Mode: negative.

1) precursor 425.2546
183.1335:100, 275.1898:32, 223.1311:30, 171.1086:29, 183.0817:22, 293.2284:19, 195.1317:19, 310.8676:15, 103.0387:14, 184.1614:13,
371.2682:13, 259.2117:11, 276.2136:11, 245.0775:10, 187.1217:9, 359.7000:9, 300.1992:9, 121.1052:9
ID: Tentative composition C23H37O7-. Much of the strong signal is not assigned to this ion.

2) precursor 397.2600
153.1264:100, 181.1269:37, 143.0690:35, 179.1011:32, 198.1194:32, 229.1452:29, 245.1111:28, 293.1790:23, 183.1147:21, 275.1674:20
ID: Tentative composition C22H37O6-. Much of the strong signal is not assigned to this ion.

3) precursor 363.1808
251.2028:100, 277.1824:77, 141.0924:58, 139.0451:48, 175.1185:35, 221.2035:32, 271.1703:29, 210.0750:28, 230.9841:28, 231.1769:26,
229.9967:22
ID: Small ions: 141.0924 C8H13O2-. Candidate ion formulas, none certain: C20H27O6- (52% of fragment height).

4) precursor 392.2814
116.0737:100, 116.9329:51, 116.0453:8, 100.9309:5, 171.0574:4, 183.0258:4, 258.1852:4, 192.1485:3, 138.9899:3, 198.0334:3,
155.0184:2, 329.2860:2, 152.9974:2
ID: Tentative composition C23H38NO4-. Much of the strong signal is not assigned to this ion.

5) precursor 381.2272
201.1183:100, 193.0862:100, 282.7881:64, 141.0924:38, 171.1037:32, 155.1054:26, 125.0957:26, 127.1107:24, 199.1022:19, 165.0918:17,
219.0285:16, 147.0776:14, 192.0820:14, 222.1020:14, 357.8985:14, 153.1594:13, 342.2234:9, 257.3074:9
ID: Small ions: 171.1037 C9H15O3-, 147.0776 C5H11N2O3-, 141.0924 C8H13O2-.

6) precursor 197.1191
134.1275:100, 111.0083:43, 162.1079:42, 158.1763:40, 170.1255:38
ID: Tentative composition C11H17O3-. Much of the strong signal is not assigned to this ion.

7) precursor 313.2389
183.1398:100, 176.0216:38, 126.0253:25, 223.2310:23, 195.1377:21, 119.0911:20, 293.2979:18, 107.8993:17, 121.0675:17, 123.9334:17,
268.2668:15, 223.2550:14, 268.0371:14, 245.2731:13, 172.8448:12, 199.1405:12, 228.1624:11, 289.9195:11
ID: C18H33O4-; most likely C18H34O4 as [M-H]-. No structure assigned. Much of the strong signal is not assigned to this ion.

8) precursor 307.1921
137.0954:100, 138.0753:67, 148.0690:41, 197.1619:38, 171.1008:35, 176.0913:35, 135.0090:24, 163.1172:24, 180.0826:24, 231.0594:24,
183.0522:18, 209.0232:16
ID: Tentative composition C18H27O4-. Much of the strong signal is not assigned to this ion.
